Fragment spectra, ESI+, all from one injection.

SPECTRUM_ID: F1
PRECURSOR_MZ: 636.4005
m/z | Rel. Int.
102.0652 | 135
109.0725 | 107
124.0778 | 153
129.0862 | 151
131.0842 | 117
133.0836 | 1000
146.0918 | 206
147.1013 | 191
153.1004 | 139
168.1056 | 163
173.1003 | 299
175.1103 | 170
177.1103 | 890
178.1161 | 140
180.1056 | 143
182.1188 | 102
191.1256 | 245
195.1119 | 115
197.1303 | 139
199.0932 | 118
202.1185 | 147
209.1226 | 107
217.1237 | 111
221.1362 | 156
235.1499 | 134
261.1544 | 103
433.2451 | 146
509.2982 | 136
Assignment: Small ions: 146.0918 C5H12N3O2+, 102.0652 C3H8N3O+. Formula: undetermined. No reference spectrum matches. RT = 414 s

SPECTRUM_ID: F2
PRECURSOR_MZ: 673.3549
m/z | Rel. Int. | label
102.0665 | 28 | C3H8N3O+
109.0769 | 25 | C6H9N2+
124.0823 | 19 | 
129.0881 | 42 | 
131.0772 | 23 | 
131.0923 | 40 | C4H11N4O+
133.0845 | 177 | 
134.0881 | 22 | 
146.0932 | 30 | 
147.1027 | 50 | C7H15O3+
153.1032 | 19 | C8H13N2O+
173.1039 | 33 | 
175.0969 | 20 | 
177.1126 | 141 | 
180.1081 | 19 | 
188.1010 | 22 | C5H15N3NaO3+
191.1268 | 58 | 
195.1128 | 21 | C10H15N2O2+
197.1257 | 18 | 
221.1425 | 41 | C13H19NO2+•
235.1521 | 29 | 
244.1280 | 25 | 
462.2467 | 23 | 
545.3034 | 65 | 
546.3121 | 18 | 
628.3322 | 34 | C30H47N5NaO8+ (CH3NO lost)
656.3361 | 43 | 
673.3589 | 1000 | C31H50N6NaO9+ precursor
Assignment: Likely formula C31H50N6O9 ([M+Na]+, ion C31H50N6NaO9+). This scan alone may not settle the call. RT = 415 s

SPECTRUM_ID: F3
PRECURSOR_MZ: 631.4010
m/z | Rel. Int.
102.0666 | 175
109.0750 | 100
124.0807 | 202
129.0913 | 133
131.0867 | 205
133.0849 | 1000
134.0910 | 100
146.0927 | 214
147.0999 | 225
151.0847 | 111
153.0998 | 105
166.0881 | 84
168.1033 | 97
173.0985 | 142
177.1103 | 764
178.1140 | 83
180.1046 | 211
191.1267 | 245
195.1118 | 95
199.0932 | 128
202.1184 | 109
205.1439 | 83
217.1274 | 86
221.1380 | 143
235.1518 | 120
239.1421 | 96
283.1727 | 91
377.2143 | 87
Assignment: Small ions: 131.0867 C10H11+. Formula: undetermined. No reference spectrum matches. RT = 415 s

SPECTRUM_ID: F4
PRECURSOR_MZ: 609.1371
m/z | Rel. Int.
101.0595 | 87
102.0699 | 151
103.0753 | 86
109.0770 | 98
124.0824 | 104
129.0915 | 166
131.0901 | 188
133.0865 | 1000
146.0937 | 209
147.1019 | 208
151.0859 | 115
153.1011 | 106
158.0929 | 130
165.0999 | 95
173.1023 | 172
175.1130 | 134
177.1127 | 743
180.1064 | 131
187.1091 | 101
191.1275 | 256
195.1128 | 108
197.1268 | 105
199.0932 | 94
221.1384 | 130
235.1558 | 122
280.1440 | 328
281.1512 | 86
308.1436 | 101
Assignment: Small ions: 173.1023 C6H13N4O2+, 109.0770 C6H9N2+. Formula: undetermined. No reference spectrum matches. RT = 415 s

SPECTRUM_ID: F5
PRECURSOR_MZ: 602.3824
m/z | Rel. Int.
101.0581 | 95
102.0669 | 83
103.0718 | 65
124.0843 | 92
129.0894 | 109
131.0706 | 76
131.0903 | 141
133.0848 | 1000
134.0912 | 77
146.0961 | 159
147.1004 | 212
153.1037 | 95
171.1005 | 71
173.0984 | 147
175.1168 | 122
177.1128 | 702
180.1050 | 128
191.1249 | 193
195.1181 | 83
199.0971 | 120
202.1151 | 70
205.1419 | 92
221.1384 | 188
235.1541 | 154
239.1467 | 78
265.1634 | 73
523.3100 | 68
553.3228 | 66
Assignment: Small ions: 153.1037 C8H13N2O+. Formula: undetermined. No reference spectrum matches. RT = 415 s

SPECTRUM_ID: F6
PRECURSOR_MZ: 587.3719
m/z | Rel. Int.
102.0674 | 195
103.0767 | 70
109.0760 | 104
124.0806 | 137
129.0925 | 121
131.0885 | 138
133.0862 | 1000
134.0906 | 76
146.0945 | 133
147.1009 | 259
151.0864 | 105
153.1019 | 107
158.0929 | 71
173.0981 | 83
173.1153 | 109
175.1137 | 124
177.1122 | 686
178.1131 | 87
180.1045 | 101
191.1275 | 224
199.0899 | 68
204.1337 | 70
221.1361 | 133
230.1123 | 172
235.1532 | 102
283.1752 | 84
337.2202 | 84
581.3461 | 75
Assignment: Small ions: 109.0760 C6H9N2+, 103.0767 C5H11O2+. Formula: undetermined. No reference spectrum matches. RT = 417 s

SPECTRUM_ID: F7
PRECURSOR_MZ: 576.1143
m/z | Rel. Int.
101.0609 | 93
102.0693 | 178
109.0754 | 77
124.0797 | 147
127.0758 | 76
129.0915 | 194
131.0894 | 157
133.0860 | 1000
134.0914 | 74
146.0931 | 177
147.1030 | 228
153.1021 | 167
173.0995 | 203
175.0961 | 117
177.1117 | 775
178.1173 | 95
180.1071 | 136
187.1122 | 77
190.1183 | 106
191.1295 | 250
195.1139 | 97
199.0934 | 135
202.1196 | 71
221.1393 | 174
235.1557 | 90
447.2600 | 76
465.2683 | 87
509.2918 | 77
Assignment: Small ions: 101.0609 C5H9O2+. Formula: undetermined. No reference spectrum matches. RT = 417 s

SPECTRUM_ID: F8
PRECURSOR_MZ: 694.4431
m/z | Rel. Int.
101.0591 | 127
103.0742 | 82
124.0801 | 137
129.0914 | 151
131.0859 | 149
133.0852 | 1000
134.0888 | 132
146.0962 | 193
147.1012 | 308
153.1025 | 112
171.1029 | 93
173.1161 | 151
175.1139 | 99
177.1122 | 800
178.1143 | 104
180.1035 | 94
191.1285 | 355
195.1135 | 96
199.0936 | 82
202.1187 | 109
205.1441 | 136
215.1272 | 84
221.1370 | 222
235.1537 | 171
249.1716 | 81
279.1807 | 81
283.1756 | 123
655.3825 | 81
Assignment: Small ions: 146.0962 C10H12N+, 131.0859 C10H11+. Formula: undetermined. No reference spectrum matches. RT = 420 s

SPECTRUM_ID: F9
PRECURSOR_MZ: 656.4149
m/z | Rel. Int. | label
102.0676 | 122 | 
109.0761 | 83 | 
124.0794 | 164 | 
129.0898 | 85 | 
131.0879 | 168 | 
133.0853 | 1000 | C6H13O3+
146.0938 | 143 | 
147.1005 | 235 | 
168.1080 | 112 | 
173.1116 | 129 | 
175.0959 | 80 | C8H15O4+
175.1163 | 130 | 
177.1117 | 619 | C8H17O4+
180.1072 | 155 | 
182.1230 | 83 | 
187.1129 | 113 | C13H15O+
191.1281 | 279 | C9H19O4+
195.1165 | 100 | C15H15+
197.1255 | 110 | 
199.0936 | 103 | 
202.1190 | 120 | 
209.1301 | 85 | 
215.1257 | 86 | 
221.1392 | 124 | C10H21O5+
224.1311 | 119 | 
235.1541 | 137 | C11H23O5+
239.1437 | 79 | C17H19O+
465.2674 | 91 | C22H41O10+
Assignment: Ion formula probably C31H62NO13+. This scan alone may not settle the call. RT = 421 s

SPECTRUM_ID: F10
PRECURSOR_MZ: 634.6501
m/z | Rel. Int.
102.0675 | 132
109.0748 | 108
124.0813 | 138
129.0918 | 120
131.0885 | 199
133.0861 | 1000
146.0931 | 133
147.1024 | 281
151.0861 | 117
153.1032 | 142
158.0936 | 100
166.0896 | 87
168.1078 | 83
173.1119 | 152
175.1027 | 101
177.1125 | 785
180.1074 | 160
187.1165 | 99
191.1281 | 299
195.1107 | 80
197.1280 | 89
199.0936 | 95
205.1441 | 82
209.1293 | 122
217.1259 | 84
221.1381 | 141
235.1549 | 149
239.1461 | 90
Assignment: Small ions: 153.1032 C8H13N2O+, 147.1024 C7H15O3+. Formula: undetermined. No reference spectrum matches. RT = 422 s

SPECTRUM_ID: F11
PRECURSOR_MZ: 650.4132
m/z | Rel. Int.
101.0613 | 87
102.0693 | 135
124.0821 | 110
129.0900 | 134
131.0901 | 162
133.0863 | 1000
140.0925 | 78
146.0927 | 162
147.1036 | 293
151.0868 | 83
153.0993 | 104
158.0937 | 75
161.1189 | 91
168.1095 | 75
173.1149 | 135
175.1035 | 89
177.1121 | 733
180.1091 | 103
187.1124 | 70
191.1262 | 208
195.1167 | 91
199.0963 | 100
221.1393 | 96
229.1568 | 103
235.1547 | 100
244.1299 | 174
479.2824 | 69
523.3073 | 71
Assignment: Small ions: 140.0925 C5H10N5+. Formula: undetermined. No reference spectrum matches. RT = 423 s

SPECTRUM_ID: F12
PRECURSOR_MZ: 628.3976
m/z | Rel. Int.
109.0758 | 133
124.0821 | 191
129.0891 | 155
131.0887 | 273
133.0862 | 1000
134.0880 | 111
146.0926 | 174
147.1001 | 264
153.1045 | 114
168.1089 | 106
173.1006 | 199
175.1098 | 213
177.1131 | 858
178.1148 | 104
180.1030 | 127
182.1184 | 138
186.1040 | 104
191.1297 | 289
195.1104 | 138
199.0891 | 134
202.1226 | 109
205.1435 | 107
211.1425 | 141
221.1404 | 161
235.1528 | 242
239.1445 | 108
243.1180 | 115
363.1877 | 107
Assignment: Small ions: 109.0758 C6H9N2+. Formula: undetermined. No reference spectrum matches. RT = 423 s

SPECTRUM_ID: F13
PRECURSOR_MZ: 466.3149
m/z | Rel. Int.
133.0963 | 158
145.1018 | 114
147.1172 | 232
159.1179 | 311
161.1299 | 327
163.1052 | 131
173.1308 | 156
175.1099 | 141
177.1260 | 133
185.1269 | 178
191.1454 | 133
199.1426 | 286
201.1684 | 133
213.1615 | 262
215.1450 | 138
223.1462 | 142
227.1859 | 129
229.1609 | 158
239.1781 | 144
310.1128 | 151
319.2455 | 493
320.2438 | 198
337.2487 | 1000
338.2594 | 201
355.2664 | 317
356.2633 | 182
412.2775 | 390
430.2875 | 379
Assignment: Likely glycocholic acid, CC(CCC(=O)NCC(=O)O)C1CCC2C3C(O)CC4CC(O)CCC4(C)C3CC(O)C12C or a close isomer (C26H43NO6, [M+H]+). RT = 425 s

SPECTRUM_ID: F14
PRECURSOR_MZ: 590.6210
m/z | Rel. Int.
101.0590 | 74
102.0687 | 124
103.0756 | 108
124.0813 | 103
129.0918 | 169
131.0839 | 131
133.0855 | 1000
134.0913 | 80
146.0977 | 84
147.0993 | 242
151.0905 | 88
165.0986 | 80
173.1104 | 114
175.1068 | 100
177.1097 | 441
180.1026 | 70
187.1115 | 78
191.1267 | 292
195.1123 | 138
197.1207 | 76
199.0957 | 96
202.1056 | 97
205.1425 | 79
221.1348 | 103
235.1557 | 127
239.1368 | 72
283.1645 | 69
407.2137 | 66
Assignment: Small ions: 146.0977 C10H12N+, 129.0918 C7H13O2+. Formula: undetermined. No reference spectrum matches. RT = 426 s

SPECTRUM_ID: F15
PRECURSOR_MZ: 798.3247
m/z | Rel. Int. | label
101.0466 | 28 | 
103.0825 | 26 | 
129.0893 | 41 | 
133.0854 | 81 | C6H13O3+
134.0858 | 42 | 
147.1069 | 74 | 
177.1133 | 97 | 
191.1303 | 47 | C10H15N4+
221.1385 | 31 | 
229.1650 | 29 | 
272.1549 | 28 | 
283.1621 | 48 | 
293.1871 | 31 | 
372.1491 | 29 | 
388.1641 | 27 | 
441.1667 | 43 | 
459.1821 | 552 | 
460.1845 | 152 | 
556.1913 | 42 | 
574.1988 | 130 | 
575.1995 | 60 | 
711.2745 | 38 | 
711.3289 | 53 | C33H48N6NaO10+ (C2HNO3 lost)
712.2806 | 29 | 
712.3328 | 26 | 
780.3103 | 42 | 
781.2929 | 41 | 
798.3127 | 1000 | 
Assignment: Likely formula C35H49N7O13 ([M+Na]+, ion C35H49N7NaO13+). Likely class: Polypeptides. This ion alone may not settle the call. RT = 426 s

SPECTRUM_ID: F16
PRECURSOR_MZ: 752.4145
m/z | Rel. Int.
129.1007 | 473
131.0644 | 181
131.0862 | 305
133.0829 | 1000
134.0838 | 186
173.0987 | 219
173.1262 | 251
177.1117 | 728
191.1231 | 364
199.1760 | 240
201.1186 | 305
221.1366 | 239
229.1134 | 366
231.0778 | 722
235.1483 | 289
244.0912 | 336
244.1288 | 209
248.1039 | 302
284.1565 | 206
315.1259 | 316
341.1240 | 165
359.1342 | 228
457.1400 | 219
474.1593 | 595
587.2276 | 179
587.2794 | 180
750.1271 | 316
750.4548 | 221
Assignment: Small ions: 131.0862 C10H11+. Formula: undetermined. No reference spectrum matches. RT = 427 s

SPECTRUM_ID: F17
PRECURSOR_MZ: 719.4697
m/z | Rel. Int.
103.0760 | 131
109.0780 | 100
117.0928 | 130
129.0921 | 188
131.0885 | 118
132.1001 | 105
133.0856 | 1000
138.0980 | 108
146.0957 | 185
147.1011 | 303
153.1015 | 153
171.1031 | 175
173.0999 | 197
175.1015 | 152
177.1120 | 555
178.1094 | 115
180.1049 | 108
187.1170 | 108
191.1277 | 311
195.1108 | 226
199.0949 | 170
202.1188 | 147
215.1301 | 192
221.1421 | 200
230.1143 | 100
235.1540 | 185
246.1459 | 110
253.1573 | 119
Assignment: Small ions: 129.0921 C7H13O2+. Formula: undetermined. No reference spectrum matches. RT = 429 s

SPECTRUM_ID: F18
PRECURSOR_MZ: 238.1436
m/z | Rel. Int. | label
109.0630 | 75 | 
119.0856 | 48 | C9H11+
121.0893 | 32 | 
136.1118 | 195 | C9H14N+
137.0971 | 58 | C9H13O+
148.0740 | 97 | 
150.1271 | 38 | 
178.1225 | 1000 | C11H16NO+ (C2H4O2 lost)
179.1266 | 104 | 
238.1433 | 61 | C13H20NO3+ precursor
Assignment: Likely formula C13H19NO3 ([M+H]+, ion C13H20NO3+). RT = 431 s

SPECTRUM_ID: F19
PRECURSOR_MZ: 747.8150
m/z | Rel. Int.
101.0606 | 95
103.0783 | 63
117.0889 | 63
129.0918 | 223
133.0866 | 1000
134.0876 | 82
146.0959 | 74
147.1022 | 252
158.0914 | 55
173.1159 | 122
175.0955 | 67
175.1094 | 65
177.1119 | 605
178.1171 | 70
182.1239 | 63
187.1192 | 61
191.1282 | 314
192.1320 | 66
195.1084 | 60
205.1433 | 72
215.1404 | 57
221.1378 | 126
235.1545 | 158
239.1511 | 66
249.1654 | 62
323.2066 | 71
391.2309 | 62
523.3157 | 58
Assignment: Small ions: 101.0606 C5H9O2+. Formula: undetermined. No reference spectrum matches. RT = 435 s

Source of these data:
Organism: Cutibacterium acnes
Mass spectrometer: maXis
Treatment: monoculture
Material: culture XAD16 extract
Extract: methanol-water (4:1)
Method: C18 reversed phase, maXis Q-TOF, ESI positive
Strain: KPA171202
Setting: anaerobic
Medium: BHI with XAD16
Study: C.acnes and S.aureus BHI coculture Pre XAD
